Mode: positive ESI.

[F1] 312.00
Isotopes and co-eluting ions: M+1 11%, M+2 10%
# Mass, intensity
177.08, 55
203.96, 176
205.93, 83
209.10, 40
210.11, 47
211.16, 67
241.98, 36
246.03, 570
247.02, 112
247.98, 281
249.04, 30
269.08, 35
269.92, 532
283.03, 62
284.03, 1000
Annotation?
Reads as inorganic or metal-containing ion. A better scan would help confirm this. (p = 0.78). Retention 81 s. Collision energy 35.

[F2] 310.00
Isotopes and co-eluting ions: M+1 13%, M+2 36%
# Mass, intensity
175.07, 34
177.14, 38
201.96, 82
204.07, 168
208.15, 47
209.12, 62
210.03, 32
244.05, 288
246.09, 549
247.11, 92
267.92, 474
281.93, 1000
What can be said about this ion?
Reads as inorganic or metal-containing ion. (p = 0.80). Retention 81 s. Collision energy 35.

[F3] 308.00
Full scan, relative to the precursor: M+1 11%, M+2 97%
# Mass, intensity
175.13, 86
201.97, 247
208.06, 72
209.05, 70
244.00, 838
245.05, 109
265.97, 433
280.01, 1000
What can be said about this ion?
Reads as inorganic or metal-containing ion. A better scan would help confirm this. (p = 0.78). Retention 80 s. Collision energy 35.

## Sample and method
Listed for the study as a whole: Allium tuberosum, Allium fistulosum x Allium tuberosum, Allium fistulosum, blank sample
Acquired on: LTQ-FT (Thermo Fisher Scientific)
Sample metadata: organism: Allium tuberosum; cultivar: Kinumidori; tissue: leaf
Project: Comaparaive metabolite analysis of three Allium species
